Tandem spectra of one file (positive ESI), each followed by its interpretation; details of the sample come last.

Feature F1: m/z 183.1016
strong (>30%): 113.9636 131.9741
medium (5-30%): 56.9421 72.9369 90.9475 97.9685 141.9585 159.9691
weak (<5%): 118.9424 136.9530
Reads as inorganic or metal-containing ion. Estimated probability 0.80. RT = 15.1 min

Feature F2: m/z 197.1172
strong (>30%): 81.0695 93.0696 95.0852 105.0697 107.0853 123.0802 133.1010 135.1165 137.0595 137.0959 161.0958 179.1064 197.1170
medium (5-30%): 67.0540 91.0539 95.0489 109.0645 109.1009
[M+H]+ of C11H16O3; best candidate, uncertain: Loliolide, CC1(C)CC(O)CC2(C)OC(=O)C=C12. Estimated probability 0.65. RT = 15.1 min.
Assigned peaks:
- 197.1170 C11H17O3+ precursor
- 179.1064 C11H15O2+ (loss of H2O)
- 161.0958 C11H13O+ (loss of 2 H2O)
- 137.0959 C9H13O+ (loss of C2H4O2)
- 137.0595 C8H9O2+ (loss of C3H8O)
- 135.1165 C10H15+ (loss of CH2O3)
- 133.1010 C10H13+ (loss of CH2O2 + H2O)
- 123.0802 C8H11O+ (loss of C3H6O2)
- 109.1009 C8H13+ (loss of C3H4O3)
- 109.0645 C7H9O+ (loss of C4H8O2)
- 107.0853 C8H11+ (loss of C3H6O3)
- 105.0697 C8H9+ (loss of C3H8O3)
- 95.0852 C7H11+
- 95.0489 C6H7O+
- 93.0696 C7H9+
- 91.0539 C7H7+
- 81.0695 C6H9+
- 67.0540 C5H7+
Chance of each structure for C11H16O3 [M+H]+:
- Loliolide, CC1(C)CC(O)CC2(C)OC(=O)C=C12: 0.65
- none of these: 0.35

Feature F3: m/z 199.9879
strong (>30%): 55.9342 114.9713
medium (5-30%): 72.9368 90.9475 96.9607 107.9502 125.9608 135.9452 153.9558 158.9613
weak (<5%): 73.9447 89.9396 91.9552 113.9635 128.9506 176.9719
Reads as inorganic or metal-containing ion. Estimated probability 0.80. RT = 15.2 min

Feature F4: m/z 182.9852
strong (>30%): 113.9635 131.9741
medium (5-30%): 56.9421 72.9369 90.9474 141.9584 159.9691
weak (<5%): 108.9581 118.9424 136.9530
Reads as inorganic or metal-containing ion. Estimated probability 0.80. RT = 15.2 min

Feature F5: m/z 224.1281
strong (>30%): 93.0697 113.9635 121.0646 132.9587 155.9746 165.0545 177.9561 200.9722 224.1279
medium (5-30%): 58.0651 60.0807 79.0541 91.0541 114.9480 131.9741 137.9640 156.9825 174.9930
Tentative composition C12H18NO3+. Some main peaks are unassigned, so the spectrum may be mixed. RT = 15.2 min

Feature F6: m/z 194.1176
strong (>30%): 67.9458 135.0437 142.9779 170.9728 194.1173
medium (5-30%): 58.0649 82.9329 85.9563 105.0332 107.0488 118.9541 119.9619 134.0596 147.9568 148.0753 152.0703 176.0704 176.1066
C11H16NO2+; most likely C11H15NO2 as [M+H]+. No structure assigned. RT = 15.2 min

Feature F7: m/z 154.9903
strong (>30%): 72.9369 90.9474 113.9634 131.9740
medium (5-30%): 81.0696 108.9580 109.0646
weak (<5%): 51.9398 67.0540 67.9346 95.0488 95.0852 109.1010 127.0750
Reads as inorganic or metal-containing ion. Estimated probability 0.80. RT = 15.2 min

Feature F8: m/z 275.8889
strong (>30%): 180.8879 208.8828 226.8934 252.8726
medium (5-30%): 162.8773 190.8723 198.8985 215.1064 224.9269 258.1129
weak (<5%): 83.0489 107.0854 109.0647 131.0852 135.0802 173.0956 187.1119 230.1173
Reads as inorganic or metal-containing ion. Estimated probability 0.80. RT = 15.3 min

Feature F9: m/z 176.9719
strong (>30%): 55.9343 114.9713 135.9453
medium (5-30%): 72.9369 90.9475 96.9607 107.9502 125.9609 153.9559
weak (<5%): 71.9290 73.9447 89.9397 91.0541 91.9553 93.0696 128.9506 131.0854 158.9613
Reads as inorganic or metal-containing ion. Estimated probability 0.80. RT = 15.3 min

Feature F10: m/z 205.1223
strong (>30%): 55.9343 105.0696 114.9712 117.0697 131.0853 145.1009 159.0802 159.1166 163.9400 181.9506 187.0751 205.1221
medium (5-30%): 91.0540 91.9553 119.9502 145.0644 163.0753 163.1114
The ion is C13H17O2+. Estimated probability 0.97. RT = 15.3 min.
Assigned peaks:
- 205.1221 C13H17O2+ precursor
- 163.1114 C11H15O+ (loss of C2H2O)
- 163.0753 C10H11O2+ (loss of C3H6)
- 159.1166 C12H15+ (loss of CH2O2)
- 159.0802 C11H11O+ (loss of C2H6O)
- 145.1009 C11H13+ (loss of C2H4O2)
- 145.0644 C10H9O+ (loss of C3H8O)
- 131.0853 C10H11+ (loss of C3H6O2)
- 117.0697 C9H9+ (loss of C4H8O2)
- 105.0696 C8H9+
- 91.0540 C7H7+

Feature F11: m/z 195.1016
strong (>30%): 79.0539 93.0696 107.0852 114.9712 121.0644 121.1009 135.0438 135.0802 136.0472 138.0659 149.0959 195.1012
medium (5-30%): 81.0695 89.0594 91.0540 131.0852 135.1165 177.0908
C11H15O3+; most likely C11H14O3 as [M+H]+. No structure assigned. Estimated probability 0.87. RT = 15.3 min.
Assigned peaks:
- 195.1012 C11H15O3+ precursor
- 177.0908 C11H13O2+ (loss of H2O)
- 149.0959 C10H13O+ (loss of CH2O2)
- 135.0802 C9H11O+ (loss of C2H4O2)
- 135.0438 C8H7O2+ (loss of C3H8O)
- 131.0852 C10H11+ (loss of CH2O2 + H2O)
- 121.1009 C9H13+ (loss of C2H2O3)
- 121.0644 C8H9O+ (loss of C3H6O2)
- 107.0852 C8H11+ (loss of C3H4O3)
- 93.0696 C7H9+
- 91.0540 C7H7+
- 81.0695 C6H9+
- 79.0539 C6H7+

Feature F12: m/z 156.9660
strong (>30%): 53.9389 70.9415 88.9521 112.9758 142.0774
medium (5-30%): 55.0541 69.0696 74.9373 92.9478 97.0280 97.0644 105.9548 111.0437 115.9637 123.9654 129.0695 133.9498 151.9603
Mass differences fit CO2 to 112.9758. No confident formula. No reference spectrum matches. RT = 15.4 min

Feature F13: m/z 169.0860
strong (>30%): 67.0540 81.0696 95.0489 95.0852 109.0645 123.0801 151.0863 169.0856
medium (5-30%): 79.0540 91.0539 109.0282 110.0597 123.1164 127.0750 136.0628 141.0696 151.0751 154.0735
Tentative composition C9H13O3+. This spectrum alone may not be enough to confirm it. Estimated probability 0.84. RT = 15.4 min.
Assigned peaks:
- 169.0856 C9H13O3+ precursor
- 151.0751 C9H11O2+ (loss of H2O)
- 127.0750 C7H11O2+ (loss of C2H2O)
- 123.0801 C8H11O+ (loss of CH2O2)
- 109.0645 C7H9O+ (loss of C2H4O2)
- 109.0282 C6H5O2+ (loss of C3H8O)
- 95.0852 C7H11+ (loss of C2H2O3)
- 95.0489 C6H7O+ (loss of C3H6O2)
- 91.0539 C7H7+ (loss of C2H6O3)
- 81.0696 C6H9+ (loss of C3H4O3)
- 79.0540 C6H7+ (loss of C3H6O3)
- 67.0540 C5H7+

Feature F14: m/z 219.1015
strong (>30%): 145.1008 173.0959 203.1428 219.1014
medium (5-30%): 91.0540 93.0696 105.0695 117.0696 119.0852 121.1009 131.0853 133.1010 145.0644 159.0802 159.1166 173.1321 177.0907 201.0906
The ion is C13H15O3+. Estimated probability 1.00. RT = 15.4 min.
Assigned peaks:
- 219.1014 C13H15O3+ precursor
- 201.0906 C13H13O2+ (loss of H2O)
- 177.0907 C11H13O2+ (loss of C2H2O)
- 173.0959 C12H13O+ (loss of CH2O2)
- 159.0802 C11H11O+ (loss of C2H4O2)
- 145.1008 C11H13+ (loss of C2H2O3)
- 145.0644 C10H9O+ (loss of C3H6O2)
- 133.1010 C10H13+ (loss of C3H2O3)
- 131.0853 C10H11+ (loss of C3H4O3)
- 121.1009 C9H13+ (loss of C4H2O3)
- 119.0852 C9H11+
- 117.0696 C9H9+
- 105.0695 C8H9+
- 93.0696 C7H9+
- 91.0540 C7H7+

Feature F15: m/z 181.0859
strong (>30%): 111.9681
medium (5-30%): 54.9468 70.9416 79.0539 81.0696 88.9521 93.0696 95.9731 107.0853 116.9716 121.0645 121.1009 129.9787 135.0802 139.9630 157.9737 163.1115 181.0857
Tentative composition C10H13O3+. Some main peaks are unassigned, so the spectrum may be mixed. RT = 15.4 min

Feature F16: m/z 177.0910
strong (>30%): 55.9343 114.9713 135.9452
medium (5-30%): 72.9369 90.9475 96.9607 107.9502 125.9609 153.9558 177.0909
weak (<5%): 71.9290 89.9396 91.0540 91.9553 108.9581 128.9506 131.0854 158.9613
The ion is C11H13O2+. Another ion of the same compound would help confirm this. Some main peaks are unassigned, so the spectrum may be mixed. RT = 15.4 min

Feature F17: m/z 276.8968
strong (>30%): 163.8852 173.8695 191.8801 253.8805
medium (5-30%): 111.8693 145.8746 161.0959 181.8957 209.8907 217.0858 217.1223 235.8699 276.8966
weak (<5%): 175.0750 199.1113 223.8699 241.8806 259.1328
Reads as metal adduct ion. Estimated probability 0.58. RT = 15.5 min

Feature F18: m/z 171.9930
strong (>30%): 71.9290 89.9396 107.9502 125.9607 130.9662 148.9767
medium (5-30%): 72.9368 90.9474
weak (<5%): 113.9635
Reads as inorganic or metal-containing ion. Estimated probability 0.80. RT = 15.5 min

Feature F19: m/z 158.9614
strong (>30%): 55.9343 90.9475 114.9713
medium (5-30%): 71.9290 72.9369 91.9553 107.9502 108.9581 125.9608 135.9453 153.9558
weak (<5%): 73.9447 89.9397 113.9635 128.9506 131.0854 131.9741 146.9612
Reads as inorganic or metal-containing ion. Estimated probability 0.80. RT = 15.6 min

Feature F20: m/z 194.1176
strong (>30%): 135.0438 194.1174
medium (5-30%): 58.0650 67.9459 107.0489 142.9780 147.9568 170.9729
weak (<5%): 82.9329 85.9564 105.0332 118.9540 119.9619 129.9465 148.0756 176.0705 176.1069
[M]+ of C11H16NO2; a weak lead is (4-carboxyphenyl)methyl-trimethylazanium, C[N+](C)(C)Cc1ccc(C(=O)O)cc1 or something close to it. Estimated probability 0.51. RT = 15.6 min.
Assigned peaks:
- 194.1174 C11H16NO2+ precursor
- 135.0438 C8H7O2+ (loss of C3H9N)
- 107.0489 C7H7O+ (loss of C4H9NO)
- 105.0332 C7H5O+ (loss of C4H11NO)
- 58.0650 C3H8N+
Chance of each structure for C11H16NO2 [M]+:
- (4-carboxyphenyl)methyl-trimethylazanium, C[N+](C)(C)Cc1ccc(C(=O)O)cc1: 0.32
- (3-carboxyphenyl)methyl-trimethylazanium, C[N+](C)(C)Cc1cccc(C(=O)O)c1: 0.06
- none of these: 0.62

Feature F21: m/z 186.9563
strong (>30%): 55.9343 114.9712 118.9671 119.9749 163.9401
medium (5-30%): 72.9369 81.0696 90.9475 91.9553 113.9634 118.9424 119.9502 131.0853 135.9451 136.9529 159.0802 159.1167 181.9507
Reads as inorganic or metal-containing ion. Estimated probability 0.80. RT = 15.6 min

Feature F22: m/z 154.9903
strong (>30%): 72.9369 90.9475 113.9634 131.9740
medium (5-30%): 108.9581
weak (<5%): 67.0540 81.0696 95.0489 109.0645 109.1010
Reads as inorganic or metal-containing ion. Estimated probability 0.80. RT = 15.6 min

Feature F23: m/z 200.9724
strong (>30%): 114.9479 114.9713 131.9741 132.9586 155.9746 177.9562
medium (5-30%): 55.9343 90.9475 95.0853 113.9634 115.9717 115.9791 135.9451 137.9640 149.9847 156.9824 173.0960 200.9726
Reads as inorganic or metal-containing ion. Estimated probability 0.80. RT = 15.6 min

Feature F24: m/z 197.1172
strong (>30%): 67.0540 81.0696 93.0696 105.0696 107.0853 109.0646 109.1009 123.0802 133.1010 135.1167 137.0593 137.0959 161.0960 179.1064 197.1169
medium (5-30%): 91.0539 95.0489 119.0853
[M+H]+ of C11H16O3; best candidate, uncertain: Loliolide, CC1(C)CC(O)CC2(C)OC(=O)C=C12. Estimated probability 0.65. RT = 15.6 min.
Assigned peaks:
- 197.1169 C11H17O3+ precursor
- 179.1064 C11H15O2+ (loss of H2O)
- 161.0960 C11H13O+ (loss of 2 H2O)
- 137.0959 C9H13O+ (loss of C2H4O2)
- 137.0593 C8H9O2+ (loss of C3H8O)
- 135.1167 C10H15+ (loss of CH2O3)
- 133.1010 C10H13+ (loss of CH2O2 + H2O)
- 123.0802 C8H11O+ (loss of C3H6O2)
- 119.0853 C9H11+ (loss of C2H6O3)
- 109.1009 C8H13+ (loss of C3H4O3)
- 109.0646 C7H9O+ (loss of C4H8O2)
- 107.0853 C8H11+ (loss of C3H6O3)
- 105.0696 C8H9+ (loss of C3H8O3)
- 95.0489 C6H7O+
- 93.0696 C7H9+
- 91.0539 C7H7+
- 81.0696 C6H9+
- 67.0540 C5H7+
Chance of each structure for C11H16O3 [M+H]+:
- Loliolide, CC1(C)CC(O)CC2(C)OC(=O)C=C12: 0.65
- none of these: 0.35

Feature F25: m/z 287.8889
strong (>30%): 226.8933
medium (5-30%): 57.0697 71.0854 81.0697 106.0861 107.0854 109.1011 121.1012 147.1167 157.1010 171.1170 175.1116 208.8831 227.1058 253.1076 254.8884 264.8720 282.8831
Reads as inorganic or metal-containing ion. This scan alone may not settle the call. Estimated probability 0.78. RT = 15.6 min

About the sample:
Instrument: Orbitrap Fusion Lumos
Sample: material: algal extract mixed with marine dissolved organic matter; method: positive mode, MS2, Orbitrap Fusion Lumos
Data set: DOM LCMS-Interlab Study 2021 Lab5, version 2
